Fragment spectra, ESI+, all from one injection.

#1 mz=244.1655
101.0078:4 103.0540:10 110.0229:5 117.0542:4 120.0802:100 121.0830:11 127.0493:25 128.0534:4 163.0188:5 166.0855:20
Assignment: Tentative formulas, best first: C11H22N3O3+ (56% of fragment height). Low-mass fragments fit 127.0493 C5H7N2O2+, 120.0802 C8H10N+. Commonly read as 120.0802 (phenylalanine immonium), though other structures fit. It comes off at 0.6 min.

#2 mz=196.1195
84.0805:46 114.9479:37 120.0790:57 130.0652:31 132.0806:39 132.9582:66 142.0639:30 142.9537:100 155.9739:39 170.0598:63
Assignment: No annotation. It comes off at 1.6 min.

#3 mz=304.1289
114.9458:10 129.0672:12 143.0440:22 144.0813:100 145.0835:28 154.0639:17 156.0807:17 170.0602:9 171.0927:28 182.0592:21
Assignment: Ion formula probably C15H18N3O4+. This scan alone may not settle the call. It comes off at 1.7 min.

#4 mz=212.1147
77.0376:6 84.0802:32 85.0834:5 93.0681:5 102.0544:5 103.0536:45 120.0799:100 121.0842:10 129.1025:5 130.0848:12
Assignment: Low-mass fragments fit 129.1025 C6H13N2O+, 120.0799 C8H10N+, 103.0536 C8H7+, 84.0802 C5H10N+, 77.0376 C6H5+. Commonly read as 120.0799 (phenylalanine immonium), 84.0802 (lysine or pipecolate immonium), though other structures fit. It comes off at 0.5 min.

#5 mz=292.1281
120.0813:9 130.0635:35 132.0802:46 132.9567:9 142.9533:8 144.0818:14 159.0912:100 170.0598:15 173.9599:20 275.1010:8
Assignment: [M+H]+ of C14H17N3O4; probably Trp-Ser, NC(Cc1c[nH]c2ccccc12)C(=O)NC(CO)C(=O)O or a near isomer. Likely class: Carboxylic acids and derivatives. This scan alone may not settle the call. It comes off at 1.0 min.
Annotated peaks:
  m/z 132.0802 C9H10N+
  m/z 159.0912 C10H11N2+
  m/z 170.0598 C11H8NO+
  m/z 275.1010 C14H15N2O4+ loss of NH3
Chance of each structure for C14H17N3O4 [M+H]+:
  Trp-Ser, NC(Cc1c[nH]c2ccccc12)C(=O)NC(CO)C(=O)O 72%
  none of these 28%

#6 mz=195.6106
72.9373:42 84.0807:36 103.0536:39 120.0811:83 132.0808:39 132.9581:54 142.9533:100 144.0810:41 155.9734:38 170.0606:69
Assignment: Unknown. It comes off at 1.3 min.

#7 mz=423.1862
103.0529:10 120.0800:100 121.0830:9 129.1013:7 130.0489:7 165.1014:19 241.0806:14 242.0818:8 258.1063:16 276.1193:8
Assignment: Ion formula probably C19H27N4O7+. It comes off at 1.9 min.
Annotated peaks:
  m/z 103.0529 C8H7+
  m/z 120.0800 C8H10N+
  m/z 129.1013 C6H13N2O+
  m/z 130.0489 C5H8NO3+
  m/z 165.1014 C9H13N2O+
  m/z 241.0806 C10H13N2O5+
  m/z 258.1063 C10H16N3O5+
Chance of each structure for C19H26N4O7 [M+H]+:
  Phe-Gln-Glu, NC(=O)CCC(NC(=O)C(N)Cc1ccccc1)C(=O)NC(CCC(=O)O)C(=O)O 6%
  Phe-Glu-Gln, NC(=O)CCC(NC(=O)C(CCC(=O)O)NC(=O)C(N)Cc1ccccc1)C(=O)O 5%
  CC(C(=O)O)C(NC(=O)C(CCC(N)=O)NC(=O)C(N)Cc1ccccc1)C(=O)O (in silico) 4%
  none of these 85%

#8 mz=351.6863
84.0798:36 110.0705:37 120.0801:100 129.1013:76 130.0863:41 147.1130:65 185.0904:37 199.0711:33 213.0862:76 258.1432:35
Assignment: Low-mass fragments fit 130.0863 C6H12NO2+, 120.0801 C8H10N+, 110.0705 C5H8N3+, 84.0798 C5H10N+. Commonly read as 120.0801 (phenylalanine immonium), 110.0705 (histidine immonium), 84.0798 (lysine or pipecolate immonium), though other structures fit. It comes off at 2.0 min.

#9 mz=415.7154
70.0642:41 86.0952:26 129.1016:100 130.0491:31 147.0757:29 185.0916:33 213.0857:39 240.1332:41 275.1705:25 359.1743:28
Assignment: Low-mass fragments fit 147.0757 C5H11N2O3+, 130.0491 C5H8NO3+, 70.0642 C4H8N+. Commonly read as 70.0642 (proline immonium), though other structures fit. It comes off at 2.1 min.

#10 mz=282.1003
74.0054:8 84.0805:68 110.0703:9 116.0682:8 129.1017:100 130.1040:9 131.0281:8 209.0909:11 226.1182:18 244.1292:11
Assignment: Low-mass fragments fit 129.1017 C6H13N2O+, 110.0703 C5H8N3+, 84.0805 C5H10N+. Commonly read as 84.0805 (lysine or pipecolate immonium), though other structures fit. It comes off at 1.9 min.

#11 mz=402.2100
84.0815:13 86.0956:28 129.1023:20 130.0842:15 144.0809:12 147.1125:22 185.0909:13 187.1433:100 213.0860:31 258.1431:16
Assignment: Low-mass fragments fit 147.1125 C6H15N2O2+, 144.0809 C10H10N+, 129.1023 C6H13N2O+, 86.0956 C5H12N+. Commonly read as 86.0956 (leucine or isoleucine immonium), though other structures fit. It comes off at 2.1 min.

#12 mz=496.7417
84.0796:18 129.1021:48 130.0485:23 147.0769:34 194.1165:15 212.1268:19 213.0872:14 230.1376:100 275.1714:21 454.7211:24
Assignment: Low-mass fragments fit 130.0485 C5H8NO3+, 129.1021 C6H13N2O+, 84.0796 C5H10N+. Commonly read as 84.0796 (lysine or pipecolate immonium), though other structures fit. It comes off at 2.1 min.

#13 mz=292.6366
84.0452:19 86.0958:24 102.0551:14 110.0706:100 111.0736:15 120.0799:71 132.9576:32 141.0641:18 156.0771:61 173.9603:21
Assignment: Low-mass fragments fit 86.0958 C5H12N+. Commonly read as 86.0958 (leucine or isoleucine immonium), though other structures fit. It comes off at 0.7 min.

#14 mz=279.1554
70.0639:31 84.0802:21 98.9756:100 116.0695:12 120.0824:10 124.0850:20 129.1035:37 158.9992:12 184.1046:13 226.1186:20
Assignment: Low-mass fragments fit 116.0695 C5H10NO2+, 84.0802 C5H10N+. Commonly read as 84.0802 (lysine or pipecolate immonium), though other structures fit. It comes off at 1.9 min.

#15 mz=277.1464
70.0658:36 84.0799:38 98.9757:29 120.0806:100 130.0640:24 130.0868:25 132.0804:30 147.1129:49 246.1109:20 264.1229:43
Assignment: Low-mass fragments fit 132.0804 C9H10N+, 130.0640 C9H8N+, 120.0806 C8H10N+, 84.0799 C5H10N+. Commonly read as 130.0640 (indole methylene), 120.0806 (phenylalanine immonium), 84.0799 (lysine or pipecolate immonium), though other structures fit. It comes off at 2.1 min.

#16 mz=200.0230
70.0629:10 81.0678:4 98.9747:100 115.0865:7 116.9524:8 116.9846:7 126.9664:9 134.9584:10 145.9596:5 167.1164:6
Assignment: Reads as inorganic or metal-containing ion. It comes off at 0.7 min.

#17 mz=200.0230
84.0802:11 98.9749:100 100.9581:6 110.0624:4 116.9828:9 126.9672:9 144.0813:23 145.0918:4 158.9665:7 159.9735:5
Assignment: Reads as inorganic or metal-containing ion. This scan alone may not settle the call. It comes off at 1.8 min.

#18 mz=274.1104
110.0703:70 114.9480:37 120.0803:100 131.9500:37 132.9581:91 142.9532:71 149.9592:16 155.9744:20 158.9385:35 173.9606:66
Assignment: Low-mass fragments fit 120.0803 C8H10N+, 110.0703 C5H8N3+. Commonly read as 120.0803 (phenylalanine immonium), 110.0703 (histidine immonium), though other structures fit. It comes off at 0.8 min.

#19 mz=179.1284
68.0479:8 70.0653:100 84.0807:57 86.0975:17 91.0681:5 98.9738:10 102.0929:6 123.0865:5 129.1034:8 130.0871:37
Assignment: Ion formula probably C9H15N4+. The call may need more than this one scan. It comes off at 0.6 min.
Annotated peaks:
  m/z 70.0653 C4H8N+
  m/z 84.0807 C5H10N+ loss of C4H5N3

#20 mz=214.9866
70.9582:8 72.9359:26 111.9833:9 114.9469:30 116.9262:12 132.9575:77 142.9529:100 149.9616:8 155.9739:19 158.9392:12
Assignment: Reads as inorganic or metal-containing ion. It comes off at 0.8 min.

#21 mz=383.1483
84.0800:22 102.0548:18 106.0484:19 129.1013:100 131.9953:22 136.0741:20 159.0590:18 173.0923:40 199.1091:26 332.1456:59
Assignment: Low-mass fragments fit 102.0548 C4H8NO2+, 84.0800 C5H10N+. Commonly read as 84.0800 (lysine or pipecolate immonium), though other structures fit. It comes off at 2.0 min.

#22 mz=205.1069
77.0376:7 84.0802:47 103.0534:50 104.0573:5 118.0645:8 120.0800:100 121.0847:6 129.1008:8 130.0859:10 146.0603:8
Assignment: Tentative formulas, best first: C10H13N4O+ (73% of fragment height). Low-mass fragments fit 130.0859 C6H12NO2+, 120.0800 C8H10N+, 118.0645 C8H8N+, 84.0802 C5H10N+. Commonly read as 120.0800 (phenylalanine immonium), 84.0802 (lysine or pipecolate immonium), though other structures fit. It comes off at 0.5 min.

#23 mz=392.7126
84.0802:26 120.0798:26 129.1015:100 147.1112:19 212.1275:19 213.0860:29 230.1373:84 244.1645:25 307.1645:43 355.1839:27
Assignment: Low-mass fragments fit 120.0798 C8H10N+, 84.0802 C5H10N+. Commonly read as 120.0798 (phenylalanine immonium), 84.0802 (lysine or pipecolate immonium), though other structures fit. It comes off at 2.1 min.

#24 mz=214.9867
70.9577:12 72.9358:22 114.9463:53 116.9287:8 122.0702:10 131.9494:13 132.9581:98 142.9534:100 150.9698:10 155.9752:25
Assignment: Reads as inorganic or metal-containing ion. It comes off at 1.2 min.

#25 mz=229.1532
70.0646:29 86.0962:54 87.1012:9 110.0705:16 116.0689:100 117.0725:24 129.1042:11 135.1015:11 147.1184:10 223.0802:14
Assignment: Ion C11H21N2O3+, likely [M+H]+ of C11H20N2O3; structure open. Some main peaks are unassigned, so the spectrum may be mixed. It comes off at 1.9 min.

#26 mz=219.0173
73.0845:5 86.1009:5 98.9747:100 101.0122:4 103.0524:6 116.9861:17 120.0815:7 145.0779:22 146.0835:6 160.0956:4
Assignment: Reads as inorganic or metal-containing ion. It comes off at 0.8 min.

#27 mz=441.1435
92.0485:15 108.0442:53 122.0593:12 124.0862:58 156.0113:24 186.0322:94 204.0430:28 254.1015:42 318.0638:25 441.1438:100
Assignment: Likely Cc1cc(C)nc(NS(=O)(=O)c2ccc(NC3OC(CO)C(O)C(O)C3O)cc2)n1 (C18H24N4O7S, [M+H]+). Likely class: Benzene and substituted derivatives. It comes off at 2.1 min.
Annotated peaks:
  m/z 92.0485 C6H6N+
  m/z 108.0442 C6H6NO+
  m/z 122.0593 C7H8NO+
  m/z 124.0862 C6H10N3+
  m/z 156.0113 C6H6NO2S+
  m/z 254.1015 C12H16NO5+
  m/z 318.0638 C12H16NO7S+
  m/z 441.1438 C18H25N4O7S+ precursor
Chance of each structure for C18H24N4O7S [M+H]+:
  Cc1cc(C)nc(NS(=O)(=O)c2ccc(NC3OC(CO)C(O)C(O)C3O)cc2)n1 76%
  none of these 24%

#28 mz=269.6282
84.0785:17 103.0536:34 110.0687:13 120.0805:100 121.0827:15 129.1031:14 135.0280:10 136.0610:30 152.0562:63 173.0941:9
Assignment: Unknown. It comes off at 0.8 min.

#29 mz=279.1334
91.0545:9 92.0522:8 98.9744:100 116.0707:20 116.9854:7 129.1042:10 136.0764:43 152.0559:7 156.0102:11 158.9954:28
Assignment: The ion is C14H19N2O4+. This scan alone may not settle the call. Some main peaks are unassigned, so the spectrum may be mixed. It comes off at 1.4 min.

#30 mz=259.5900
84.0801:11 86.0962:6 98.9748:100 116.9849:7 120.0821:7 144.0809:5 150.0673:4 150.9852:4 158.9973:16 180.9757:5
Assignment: Not annotated. It comes off at 1.9 min.

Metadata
Source: Pseudomonas aeruginosa
Mass spectrometer: impact
Preparation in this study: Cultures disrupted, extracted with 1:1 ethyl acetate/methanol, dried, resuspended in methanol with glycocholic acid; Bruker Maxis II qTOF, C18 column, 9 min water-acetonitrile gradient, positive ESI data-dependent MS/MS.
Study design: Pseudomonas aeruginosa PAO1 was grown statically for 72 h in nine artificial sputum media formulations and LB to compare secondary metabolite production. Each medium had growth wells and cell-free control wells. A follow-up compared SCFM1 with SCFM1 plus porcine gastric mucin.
Run details: setting: static 24-well plate, 37 C; medium: ASMDM artificial sputum medium; porcine gastric mucin % w/v: 1; strain: PAO1; time: 72 h
Dataset: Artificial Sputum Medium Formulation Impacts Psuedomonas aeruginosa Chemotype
Tags: artificial sputum medium, ASM, Biofilm
